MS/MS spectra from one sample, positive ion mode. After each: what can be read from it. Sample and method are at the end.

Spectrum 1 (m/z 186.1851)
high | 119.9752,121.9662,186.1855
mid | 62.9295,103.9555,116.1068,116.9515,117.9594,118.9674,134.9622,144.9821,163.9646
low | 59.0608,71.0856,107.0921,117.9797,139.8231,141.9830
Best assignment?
Ion C11H24NO+, likely [M+H]+ of C11H23NO; structure open. Much of the strong signal is not assigned to this ion. Observed at 10.9 min.

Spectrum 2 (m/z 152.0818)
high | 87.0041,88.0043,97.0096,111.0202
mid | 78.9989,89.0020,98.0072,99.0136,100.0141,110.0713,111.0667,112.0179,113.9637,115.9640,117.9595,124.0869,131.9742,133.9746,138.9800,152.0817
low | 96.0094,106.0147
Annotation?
Precursor loses CO to 124.0869, C2H2O to 110.0713. Ion formula probably C7H10N3O+. The call may need more than this one scan. Much of the strong signal is not assigned to this ion. Observed at 10.6 min.

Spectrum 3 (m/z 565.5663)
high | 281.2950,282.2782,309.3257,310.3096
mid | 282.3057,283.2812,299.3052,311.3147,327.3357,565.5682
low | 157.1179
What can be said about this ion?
[M+H]+ of C36H72N2O2; a weak lead is N-[2-(hexadecanoylamino)ethyl]octadecanamide, CCCCCCCCCCCCCCCCCC(=O)NCCNC(=O)CCCCCCCCCCCCCCC or something close to it. (p = 0.52). Observed at 11.5 min.
Candidates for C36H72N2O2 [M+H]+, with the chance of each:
- N-[2-(hexadecanoylamino)ethyl]octadecanamide, CCCCCCCCCCCCCCCCCC(=O)NCCNC(=O)CCCCCCCCCCCCCCC (43%)
- none of these (57%)

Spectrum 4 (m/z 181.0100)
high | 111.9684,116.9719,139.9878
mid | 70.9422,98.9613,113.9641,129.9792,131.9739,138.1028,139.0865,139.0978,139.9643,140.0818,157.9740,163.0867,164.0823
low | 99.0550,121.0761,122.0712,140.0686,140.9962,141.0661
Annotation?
Not annotated. Observed at 10.7 min.

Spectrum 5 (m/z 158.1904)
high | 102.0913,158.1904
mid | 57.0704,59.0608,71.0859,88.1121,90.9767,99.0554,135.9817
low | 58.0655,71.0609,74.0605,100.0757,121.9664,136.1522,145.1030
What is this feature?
Peaks explained: 88.1121 C5H14N+, 71.0859 C5H11+, 57.0704 C4H9+. Ion C10H24N+, likely [M+H]+ of C10H23N; structure open. Observed at 10.7 min.

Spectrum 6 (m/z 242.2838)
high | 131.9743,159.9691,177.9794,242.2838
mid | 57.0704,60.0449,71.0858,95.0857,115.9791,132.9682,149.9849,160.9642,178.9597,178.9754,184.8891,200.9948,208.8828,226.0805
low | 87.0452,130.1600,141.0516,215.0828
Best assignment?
Ion formula C16H36N+; adduct and structure open. Much of the strong signal is not assigned to this ion. Observed at 10.6 min.

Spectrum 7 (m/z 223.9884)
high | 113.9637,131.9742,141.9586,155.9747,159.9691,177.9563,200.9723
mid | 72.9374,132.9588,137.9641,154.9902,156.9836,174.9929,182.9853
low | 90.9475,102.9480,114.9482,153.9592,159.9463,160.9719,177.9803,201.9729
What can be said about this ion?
Likely inorganic or metal-containing ion. (p = 0.80). Observed at 10.6 min.

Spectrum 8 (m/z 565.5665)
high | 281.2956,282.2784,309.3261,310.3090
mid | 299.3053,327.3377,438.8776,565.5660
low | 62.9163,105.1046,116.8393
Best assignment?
Main product ions: 327.3377 C20H43N2O+, 309.3261 C20H41N2+, 299.3053 C18H39N2O+, 282.2784 C18H36NO+, 281.2956 C18H37N2+. Ion formula C36H73N2O2+; adduct and structure open. Class: Fatty Acyls. (p = 1.00). Observed at 10.9 min.

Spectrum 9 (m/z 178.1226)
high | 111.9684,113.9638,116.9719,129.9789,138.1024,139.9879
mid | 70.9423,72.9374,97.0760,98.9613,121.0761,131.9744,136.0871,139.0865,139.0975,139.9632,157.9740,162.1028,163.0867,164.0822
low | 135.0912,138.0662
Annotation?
Ion formula probably C11H16NO+. A better scan would help confirm this. Much of the strong signal is not assigned to this ion. Observed at 10.7 min.

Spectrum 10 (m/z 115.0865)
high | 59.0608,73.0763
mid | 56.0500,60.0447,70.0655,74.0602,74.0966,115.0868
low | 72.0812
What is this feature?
Precursor loses C2H2O to 73.0763, CH3NO to 70.0655. Assigned ions: 74.0602 C3H8NO+, 73.0763 C3H9N2+, 59.0608 C2H7N2+, 56.0500 C3H6N+. Ion C5H11N2O+, likely [M+H]+ of C5H10N2O; structure open. (p = 0.89). Observed at 10.7 min.
Candidates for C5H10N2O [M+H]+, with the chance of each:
- N-(1-aminopropylidene)acetamide, CCC(N)=NC(C)=O (6%)
- N-ethanimidoyl-N-methylacetamide, CC(=N)N(C)C(C)=O (5%)
- none of these (89%)

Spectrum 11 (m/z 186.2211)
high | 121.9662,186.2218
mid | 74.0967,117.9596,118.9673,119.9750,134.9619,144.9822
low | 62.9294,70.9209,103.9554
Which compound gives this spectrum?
Ion formula probably C12H28N+. Much of the strong signal is not assigned to this ion. Observed at 11.2 min.

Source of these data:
MS platform: Q Exactive
Run type: blank
Method: C18 RP-UHPLC positive mode, Q Exactive
Project: SEED Grants - - Urine
Keywords: GNPS, Urine, SEED Grants, Metabolomics
MassIVE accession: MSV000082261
